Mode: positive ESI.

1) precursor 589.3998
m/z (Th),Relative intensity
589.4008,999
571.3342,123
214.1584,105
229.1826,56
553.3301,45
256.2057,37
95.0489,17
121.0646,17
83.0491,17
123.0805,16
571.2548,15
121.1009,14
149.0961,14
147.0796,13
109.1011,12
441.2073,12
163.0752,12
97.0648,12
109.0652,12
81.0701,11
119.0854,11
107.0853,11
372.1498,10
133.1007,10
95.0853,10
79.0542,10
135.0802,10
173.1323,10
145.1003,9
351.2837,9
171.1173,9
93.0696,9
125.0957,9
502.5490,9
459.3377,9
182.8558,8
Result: Small ions: 173.1323 C13H17+, 149.0961 C10H13O+, 135.0802 C9H11O+, 125.0957 C8H13O+, 123.0805 C8H11O+, 121.1009 C9H13+, 121.0646 C8H9O+, 119.0854 C9H11+, 109.1011 C8H13+, 109.0652 C7H9O+, 107.0853 C8H11+, 97.0648 C6H9O+, 95.0853 C7H11+, 95.0489 C6H7O+, 93.0696 C7H9+, 83.0491 C5H7O+, 81.0701 C6H9+, 79.0542 C6H7+. RT 9.1 min.

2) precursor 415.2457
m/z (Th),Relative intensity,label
415.2482,999,C18H40O8P+ precursor
143.0103,496,C2H8O5P+
243.0993,430,C8H20O6P+
199.0726,428,C6H16O5P+
145.1012,423,C11H13+
397.2401,386,
133.1008,343,
81.0698,333,C6H9+
119.0855,325,C9H11+
107.0854,308,C8H11+
121.1010,306,C9H13+
297.1451,305,C12H26O6P+
95.0853,303,C7H11+
161.0959,262,C11H13O+
171.1166,260,C13H15+
147.1168,260,C11H15+
135.0801,258,C9H11O+
95.0491,257,C6H7O+
93.0697,253,C7H9+
157.1010,253,C12H13+
105.0697,248,C8H9+
109.1011,239,C8H13+
131.0853,237,C10H11+
159.1165,236,C12H15+
101.0961,219,C6H13O+
83.0855,207,C6H11+
98.9841,206,H4O4P+
85.0648,202,C5H9O+
109.0647,202,C7H9O+
299.1605,194,C12H28O6P+
383.1838,194,
191.1063,193,C12H15O2+
209.1327,191,C16H17+
173.0951,188,C12H13O+
173.1327,185,C13H17+
143.0854,185,C11H11+
Result: Likely bis(2-butoxyethyl) 2-(3-hydroxybutoxy)ethyl phosphate, CCCCOCCOP(=O)(OCCOCCCC)OCCOCCC(C)O or a close isomer (C18H39O8P, [M+H]+). (p = 0.77). RT 9.0 min.

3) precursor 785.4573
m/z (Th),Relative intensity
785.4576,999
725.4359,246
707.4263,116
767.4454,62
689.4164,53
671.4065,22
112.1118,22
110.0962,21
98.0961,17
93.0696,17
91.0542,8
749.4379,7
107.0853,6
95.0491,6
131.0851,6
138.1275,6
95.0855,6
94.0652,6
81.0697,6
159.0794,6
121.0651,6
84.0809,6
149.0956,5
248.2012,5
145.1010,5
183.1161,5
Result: Mass differences fit H2O to 767.4454, C2H4O2 to 725.4359. Small ions: 112.1118 C7H14N+, 110.0962 C7H12N+, 98.0961 C6H12N+, 93.0696 C7H9+. RT 9.1 min.

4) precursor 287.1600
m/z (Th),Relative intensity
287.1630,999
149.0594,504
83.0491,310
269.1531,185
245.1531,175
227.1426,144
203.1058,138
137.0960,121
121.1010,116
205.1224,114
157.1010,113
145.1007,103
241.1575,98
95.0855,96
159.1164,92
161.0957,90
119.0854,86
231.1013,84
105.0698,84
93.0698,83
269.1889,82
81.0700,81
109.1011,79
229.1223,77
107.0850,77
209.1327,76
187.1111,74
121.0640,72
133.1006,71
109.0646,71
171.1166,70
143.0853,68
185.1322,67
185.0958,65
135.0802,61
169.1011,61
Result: Small ions: 159.1164 C12H15+, 145.1007 C11H13+, 137.0960 C9H13O+, 135.0802 C9H11O+, 121.1010 C9H13+, 119.0854 C9H11+, 109.1011 C8H13+, 109.0646 C7H9O+, 107.0850 C8H11+, 105.0698 C8H9+, 95.0855 C7H11+, 93.0698 C7H9+, 83.0491 C5H7O+, 81.0700 C6H9+. RT 9.1 min.

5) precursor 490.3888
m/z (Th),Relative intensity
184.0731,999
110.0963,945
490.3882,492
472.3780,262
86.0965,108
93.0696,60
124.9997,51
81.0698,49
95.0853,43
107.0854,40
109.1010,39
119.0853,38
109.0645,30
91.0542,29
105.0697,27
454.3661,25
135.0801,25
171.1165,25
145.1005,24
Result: Mass differences fit H2O to 472.3780. Small ions: 110.0963 C7H12N+, 93.0696 C7H9+, 86.0965 C5H12N+. RT 9.0 min.

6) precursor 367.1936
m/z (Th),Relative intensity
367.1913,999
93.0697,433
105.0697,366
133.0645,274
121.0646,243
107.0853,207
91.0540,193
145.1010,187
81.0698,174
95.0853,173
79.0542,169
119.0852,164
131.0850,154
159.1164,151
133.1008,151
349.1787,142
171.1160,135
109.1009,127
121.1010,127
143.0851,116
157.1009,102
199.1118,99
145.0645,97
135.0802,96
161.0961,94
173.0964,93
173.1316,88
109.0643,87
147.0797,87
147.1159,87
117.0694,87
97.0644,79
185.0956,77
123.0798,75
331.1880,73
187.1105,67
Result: Candidate ion formulas, none certain: C20H31O4S+ (96% of fragment height). Under C20H31O4S+: peaks explained: 199.1118 C14H15O+, 187.1105 C13H15O+, 185.0956 C13H13O+, 173.1316 C13H17+, 173.0964 C12H13O+, 171.1160 C13H15+, 161.0961 C11H13O+, 159.1164 C12H15+, 157.1009 C12H13+, 147.1159 C11H15+, 147.0797 C10H11O+, 145.1010 C11H13+, 145.0645 C10H9O+, 143.0851 C11H11+, 135.0802 C9H11O+, 133.0645 C9H9O+, 131.0850 C10H11+, 123.0798 C8H11O+, 121.1010 C9H13+, 121.0646 C8H9O+, 119.0852 C9H11+, 117.0694 C9H9+, 109.1009 C8H13+, 109.0643 C7H9O+, 107.0853 C8H11+, 105.0697 C8H9+, 97.0644 C6H9O+, 95.0853 C7H11+, 93.0697 C7H9+, 91.0540 C7H7+, 81.0698 C6H9+, 79.0542 C6H7+. RT 9.1 min.

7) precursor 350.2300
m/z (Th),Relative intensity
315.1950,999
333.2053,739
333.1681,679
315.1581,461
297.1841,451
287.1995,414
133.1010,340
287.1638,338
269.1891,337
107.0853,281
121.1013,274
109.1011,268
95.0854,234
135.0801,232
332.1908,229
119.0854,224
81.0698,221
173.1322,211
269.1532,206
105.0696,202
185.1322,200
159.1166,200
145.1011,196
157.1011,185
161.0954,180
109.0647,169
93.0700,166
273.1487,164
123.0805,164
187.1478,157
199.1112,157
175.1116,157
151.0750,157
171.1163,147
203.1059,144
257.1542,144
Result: Small ions: 145.1011 C11H13+, 135.0801 C9H11O+, 123.0805 C8H11O+, 121.1013 C9H13+, 119.0854 C9H11+, 109.1011 C8H13+, 109.0647 C7H9O+, 107.0853 C8H11+, 105.0696 C8H9+, 95.0854 C7H11+, 93.0700 C7H9+, 81.0698 C6H9+. RT 8.9 min.

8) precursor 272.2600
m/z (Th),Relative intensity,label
254.2472,999,C16H32NO+
272.2583,436,C16H34NO2+ precursor
100.0754,137,C5H10NO+
237.1843,123,
195.1371,66,
86.0600,55,C4H8NO+
109.1010,42,C8H13+
255.1592,39,
104.0704,37,
219.1741,36,
127.1117,34,
177.1639,32,
151.1118,30,
107.0855,30,
162.0991,30,
255.1958,28,
199.0961,27,
121.1010,26,
191.1792,24,
161.0961,24,
85.0648,23,
133.1012,22,
125.0961,21,
95.0856,21,
Result: Tentative composition C16H34NO2+. (p = 0.80). RT 9.1 min.

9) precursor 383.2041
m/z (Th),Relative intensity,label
383.2045,999,C18H32NaO7+ precursor
269.1352,673,C12H22NaO5+
115.0574,592,
251.1248,230,C12H20NaO4+
155.0677,184,C6H12NaO3+
81.0698,100,C6H9+
133.1010,65,
95.0853,57,C7H11+
119.0854,49,C9H11+
93.0699,48,C7H9+
107.0854,45,C8H11+
141.0730,45,
105.0698,44,C8H9+
131.0853,41,C10H11+
145.1011,38,C11H13+
137.0572,36,C6H10NaO2+
147.1169,34,C11H15+
303.2138,34,
121.1015,33,C9H13+
91.0543,32,C7H7+
175.1480,32,C13H19+
79.0546,32,C6H7+
159.1171,32,C12H15+
87.0264,30,
173.1324,30,C13H17+
171.1171,28,C13H15+
109.1015,28,C8H13+
129.0729,23,
101.0422,23,
161.0963,22,
109.0649,22,
135.1171,22,
95.0492,22,
97.0648,21,
365.2112,21,
173.0965,21,
Result: Tentative composition C18H32NaO7+. This ion alone may not settle the call. (p = 0.64). RT 8.9 min.

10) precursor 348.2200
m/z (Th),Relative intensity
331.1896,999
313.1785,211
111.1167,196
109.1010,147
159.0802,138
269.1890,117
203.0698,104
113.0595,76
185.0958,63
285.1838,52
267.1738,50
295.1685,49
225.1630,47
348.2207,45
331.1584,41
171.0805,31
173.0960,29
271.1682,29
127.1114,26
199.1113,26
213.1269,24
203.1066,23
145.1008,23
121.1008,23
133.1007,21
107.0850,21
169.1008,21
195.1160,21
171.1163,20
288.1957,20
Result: Small ions: 113.0595 C6H9O2+, 111.1167 C8H15+, 109.1010 C8H13+. RT 8.9 min.

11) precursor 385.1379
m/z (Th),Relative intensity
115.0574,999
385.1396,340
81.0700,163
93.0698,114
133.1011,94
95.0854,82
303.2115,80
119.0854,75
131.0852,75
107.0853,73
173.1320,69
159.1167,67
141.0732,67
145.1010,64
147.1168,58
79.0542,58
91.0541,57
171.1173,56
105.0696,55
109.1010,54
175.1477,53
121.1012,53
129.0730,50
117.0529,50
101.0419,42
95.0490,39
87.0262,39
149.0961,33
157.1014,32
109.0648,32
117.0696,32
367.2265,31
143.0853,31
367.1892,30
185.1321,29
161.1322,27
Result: Small ions: 173.1320 C13H17+, 159.1167 C12H15+, 147.1168 C11H15+, 145.1010 C11H13+, 131.0852 C10H11+, 121.1012 C9H13+, 119.0854 C9H11+, 109.1010 C8H13+, 107.0853 C8H11+, 105.0696 C8H9+, 95.0854 C7H11+, 93.0698 C7H9+, 91.0541 C7H7+, 81.0700 C6H9+, 79.0542 C6H7+. Candidate ion formulas, none certain: C23H26ClOS+ (92% of fragment height). RT 8.9 min.

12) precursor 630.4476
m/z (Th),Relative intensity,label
630.4479,999,C36H60N3O6+ precursor
612.4375,219,C36H58N3O5+
594.4257,116,C36H56N3O4+
98.0964,96,C6H12N+
131.0701,89,C6H11O3+
168.1378,84,C10H18NO+
124.1119,80,C8H14N+
189.1118,63,C9H17O4+
138.0910,49,C8H12NO+
258.1848,46,C17H24NO+
276.1945,44,C17H26NO2+
150.1277,35,C10H16N+
107.0853,33,C8H11+
117.0909,33,C6H13O2+
124.0755,31,C7H10NO+
154.0858,25,C8H12NO2+
145.1013,22,C11H13+
95.0856,21,C7H11+
164.1065,20,C10H14NO+
81.0701,20,C6H9+
103.0752,13,C5H11O2+
121.1009,13,C9H13+
84.0808,13,C5H10N+
133.1013,12,
175.1327,12,C9H19O3+
304.1896,11,C18H26NO3+
109.0646,11,C7H9O+
93.0699,11,C7H9+
97.0648,11,C6H9O+
109.1011,10,C8H13+
576.4166,10,C36H54N3O3+
136.0757,10,C8H10NO+
152.1069,10,C9H14NO+
105.0699,10,C8H9+
256.2054,10,C18H26N+
151.1116,10,C10H15O+
Result: C36H60N3O6+; most likely C36H59N3O6 as [M+H]+. No structure assigned. (p = 0.86). RT 8.9 min.

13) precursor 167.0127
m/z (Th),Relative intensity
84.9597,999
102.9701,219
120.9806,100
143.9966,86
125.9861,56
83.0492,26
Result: Likely inorganic or metal-containing ion. (p = 0.80). RT 9.0 min.

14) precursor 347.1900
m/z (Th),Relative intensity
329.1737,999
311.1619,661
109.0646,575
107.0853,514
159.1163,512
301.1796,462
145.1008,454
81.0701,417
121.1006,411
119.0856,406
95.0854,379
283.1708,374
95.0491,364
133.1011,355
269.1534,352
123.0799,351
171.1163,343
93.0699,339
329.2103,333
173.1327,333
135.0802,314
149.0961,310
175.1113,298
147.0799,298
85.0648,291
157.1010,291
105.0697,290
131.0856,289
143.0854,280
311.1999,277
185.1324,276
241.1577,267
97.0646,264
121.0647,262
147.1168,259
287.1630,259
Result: Probably not a sample metabolite as such: calcium adduct ion, CaC16H34NO2Cl+. (p = 0.64). RT 8.9 min.

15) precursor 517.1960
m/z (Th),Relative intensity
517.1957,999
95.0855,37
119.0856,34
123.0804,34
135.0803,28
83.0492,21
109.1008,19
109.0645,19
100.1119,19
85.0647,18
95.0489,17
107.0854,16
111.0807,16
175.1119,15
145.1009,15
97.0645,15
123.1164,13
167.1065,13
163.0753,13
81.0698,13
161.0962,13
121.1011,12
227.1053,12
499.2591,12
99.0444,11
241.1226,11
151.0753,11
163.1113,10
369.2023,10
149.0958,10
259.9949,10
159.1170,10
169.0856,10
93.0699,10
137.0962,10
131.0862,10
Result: Small ions: 167.1065 C10H15O2+, 163.1113 C11H15O+, 159.1170 C12H15+, 151.0753 C9H11O2+, 149.0958 C10H13O+, 145.1009 C11H13+, 137.0962 C9H13O+, 135.0803 C9H11O+, 123.1164 C9H15+, 123.0804 C8H11O+, 121.1011 C9H13+, 119.0856 C9H11+, 111.0807 C7H11O+, 109.1008 C8H13+, 109.0645 C7H9O+, 107.0854 C8H11+, 100.1119 C6H14N+, 99.0444 C5H7O2+, 97.0645 C6H9O+, 95.0855 C7H11+, 95.0489 C6H7O+, 93.0699 C7H9+, 85.0647 C5H9O+, 83.0492 C5H7O+, 81.0698 C6H9+. Candidate ion formulas, none certain: C29H29N2O7+ (100% of fragment height). RT 8.9 min.

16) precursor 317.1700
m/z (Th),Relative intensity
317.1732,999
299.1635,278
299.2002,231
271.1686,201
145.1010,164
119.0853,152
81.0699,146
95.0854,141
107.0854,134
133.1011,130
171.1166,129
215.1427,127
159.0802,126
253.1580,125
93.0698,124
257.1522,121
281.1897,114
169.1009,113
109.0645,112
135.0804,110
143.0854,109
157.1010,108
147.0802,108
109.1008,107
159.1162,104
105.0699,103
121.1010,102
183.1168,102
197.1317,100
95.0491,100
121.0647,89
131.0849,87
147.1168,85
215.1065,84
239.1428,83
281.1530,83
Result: Small ions: 159.1162 C12H15+, 157.1010 C12H13+, 147.1168 C11H15+, 145.1010 C11H13+, 143.0854 C11H11+, 135.0804 C9H11O+, 131.0849 C10H11+, 121.1010 C9H13+, 121.0647 C8H9O+, 119.0853 C9H11+, 109.1008 C8H13+, 109.0645 C7H9O+, 107.0854 C8H11+, 105.0699 C8H9+, 95.0854 C7H11+, 95.0491 C6H7O+, 93.0698 C7H9+, 81.0699 C6H9+. RT 9.0 min.
